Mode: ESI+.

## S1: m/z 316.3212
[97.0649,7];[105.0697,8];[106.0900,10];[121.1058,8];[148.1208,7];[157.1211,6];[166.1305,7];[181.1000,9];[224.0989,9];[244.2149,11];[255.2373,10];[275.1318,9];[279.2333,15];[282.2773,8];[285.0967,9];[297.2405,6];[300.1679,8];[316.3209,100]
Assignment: Ion formula probably C19H42NO2+. tR 5.5 min.

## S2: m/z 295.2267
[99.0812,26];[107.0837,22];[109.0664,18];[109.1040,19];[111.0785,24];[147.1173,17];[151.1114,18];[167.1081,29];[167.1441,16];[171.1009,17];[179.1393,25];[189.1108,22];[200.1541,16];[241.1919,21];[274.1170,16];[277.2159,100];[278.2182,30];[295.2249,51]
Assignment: The ion is C18H31O3+. Some main peaks are unassigned, so the spectrum may be mixed. tR 5.5 min.

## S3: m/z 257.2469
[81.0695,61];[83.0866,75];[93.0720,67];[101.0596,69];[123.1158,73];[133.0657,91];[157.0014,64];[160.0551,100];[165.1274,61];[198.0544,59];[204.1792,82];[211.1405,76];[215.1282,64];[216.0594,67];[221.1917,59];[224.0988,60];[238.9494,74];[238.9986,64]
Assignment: Unassigned. tR 5.4 min.

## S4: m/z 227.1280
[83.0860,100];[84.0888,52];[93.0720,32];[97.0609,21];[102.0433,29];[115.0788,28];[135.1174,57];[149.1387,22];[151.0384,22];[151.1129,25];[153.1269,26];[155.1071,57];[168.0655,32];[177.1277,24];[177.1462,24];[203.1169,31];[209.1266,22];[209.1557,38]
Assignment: Ion C12H19O4+, likely [M+H]+ of C12H18O4; structure open. Some main peaks are unassigned, so the spectrum may be mixed. tR 5.4 min.

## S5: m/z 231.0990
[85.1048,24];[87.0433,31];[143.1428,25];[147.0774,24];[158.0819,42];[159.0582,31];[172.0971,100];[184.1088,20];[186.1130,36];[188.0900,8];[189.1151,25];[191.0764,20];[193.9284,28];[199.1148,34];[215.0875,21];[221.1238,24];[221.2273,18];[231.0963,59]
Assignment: Small ions: 158.0819 C7H12NO3+, 87.0433 C4H7O2+. tR 5.5 min.

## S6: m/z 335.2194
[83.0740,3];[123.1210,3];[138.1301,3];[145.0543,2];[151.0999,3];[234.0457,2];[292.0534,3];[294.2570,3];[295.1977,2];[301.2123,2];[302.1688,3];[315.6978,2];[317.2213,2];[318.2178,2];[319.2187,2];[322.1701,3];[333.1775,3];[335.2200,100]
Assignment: Ion formula probably C18H32NaO4+. A better scan would help confirm this. tR 5.5 min.

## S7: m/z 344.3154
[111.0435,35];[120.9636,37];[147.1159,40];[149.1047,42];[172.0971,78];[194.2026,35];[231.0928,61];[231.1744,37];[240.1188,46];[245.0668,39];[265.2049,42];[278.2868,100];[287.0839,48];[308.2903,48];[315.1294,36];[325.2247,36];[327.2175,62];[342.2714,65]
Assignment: Ion formula probably C20H42NO3+. Some main peaks are unassigned, so the spectrum may be mixed. tR 5.5 min.

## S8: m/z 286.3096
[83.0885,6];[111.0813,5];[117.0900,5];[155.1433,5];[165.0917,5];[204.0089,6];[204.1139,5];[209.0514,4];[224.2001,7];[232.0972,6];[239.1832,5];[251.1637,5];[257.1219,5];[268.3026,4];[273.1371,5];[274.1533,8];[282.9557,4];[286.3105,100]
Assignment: No confident match or formula. tR 5.5 min.

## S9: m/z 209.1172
[95.0851,11] C7H11+;[99.0848,12];[122.0791,10];[125.0601,11] C7H9O2+ loss of C5H8O;[133.0818,11];[147.0822,15];[153.0558,12];[163.0754,15] C10H11O2+ loss of C2H6O;[165.0867,12];[166.0664,12];[168.0769,52];[178.0980,26] C11H14O2+•;[179.0709,37] C10H11O3+ loss of C2H6;[181.0839,13];[185.9829,10];[194.0949,100] C11H14O3+•;[195.0943,11];[209.1184,66] precursor
Assignment: The ion is C12H17O3+. A better scan would help confirm this. tR 5.6 min.
Possible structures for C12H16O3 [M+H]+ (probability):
  Elemicin, C=CCc1cc(OC)c(OC)c(OC)c1: 0.21
  Isoelemicin, CC=Cc1cc(OC)c(OC)c(OC)c1: 0.09
  gamma-Asarone, C=CCc1cc(OC)c(OC)cc1OC: 0.07
  alpha-Asarone, CC=Cc1cc(OC)c(OC)cc1OC: 0.07
  1,3,5-trimethoxy-2-prop-2-enylbenzene, C=CCc1c(OC)cc(OC)cc1OC: 0.05
  something else: 0.51

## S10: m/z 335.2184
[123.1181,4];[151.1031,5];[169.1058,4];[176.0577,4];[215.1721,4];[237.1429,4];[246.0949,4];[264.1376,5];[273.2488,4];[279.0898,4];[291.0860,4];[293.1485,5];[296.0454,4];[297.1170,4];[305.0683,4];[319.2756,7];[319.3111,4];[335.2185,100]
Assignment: Ion formula probably C18H32NaO4+. A better scan would help confirm this. tR 5.5 min.

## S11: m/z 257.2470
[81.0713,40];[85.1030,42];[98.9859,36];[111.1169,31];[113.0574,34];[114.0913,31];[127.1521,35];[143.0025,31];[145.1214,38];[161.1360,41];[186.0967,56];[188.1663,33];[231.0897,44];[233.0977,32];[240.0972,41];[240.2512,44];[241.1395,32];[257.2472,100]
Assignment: Ion formula probably C16H33O2+. A better scan would help confirm this. Some main peaks are unassigned, so the spectrum may be mixed. tR 5.4 min.

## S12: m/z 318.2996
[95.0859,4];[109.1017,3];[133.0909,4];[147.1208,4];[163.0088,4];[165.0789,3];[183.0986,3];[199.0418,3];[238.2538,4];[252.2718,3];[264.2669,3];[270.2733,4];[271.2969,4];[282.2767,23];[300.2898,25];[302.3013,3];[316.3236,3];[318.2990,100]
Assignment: Ion formula probably C18H40NO3+. tR 5.4 min.

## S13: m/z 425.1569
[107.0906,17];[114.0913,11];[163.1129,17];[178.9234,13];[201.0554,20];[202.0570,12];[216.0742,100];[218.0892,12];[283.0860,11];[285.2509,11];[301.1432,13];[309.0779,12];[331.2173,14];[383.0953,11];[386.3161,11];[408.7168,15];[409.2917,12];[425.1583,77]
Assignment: Ion formula probably C22H26NaO7+. tR 5.3 min.

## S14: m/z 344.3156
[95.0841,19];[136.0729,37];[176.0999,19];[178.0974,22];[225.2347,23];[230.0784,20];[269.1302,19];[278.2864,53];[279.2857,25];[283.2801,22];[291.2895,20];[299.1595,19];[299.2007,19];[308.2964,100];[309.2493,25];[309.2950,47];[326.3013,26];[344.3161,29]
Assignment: Ion formula probably C20H42NO3+. A better scan would help confirm this. Some main peaks are unassigned, so the spectrum may be mixed. tR 5.5 min.

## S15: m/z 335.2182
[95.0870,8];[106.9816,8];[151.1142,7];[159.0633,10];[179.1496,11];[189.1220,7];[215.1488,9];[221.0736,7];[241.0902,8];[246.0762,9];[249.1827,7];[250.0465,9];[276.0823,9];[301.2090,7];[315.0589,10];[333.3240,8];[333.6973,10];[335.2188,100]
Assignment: Ion formula probably C18H32NaO4+. A better scan would help confirm this. tR 5.5 min.

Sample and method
Organism: Homo sapiens
Instrument: maXis
Preparation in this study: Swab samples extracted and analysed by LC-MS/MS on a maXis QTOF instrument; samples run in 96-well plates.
Material: skin of right hand
Title: Amazon skin and environmental samples
Accession: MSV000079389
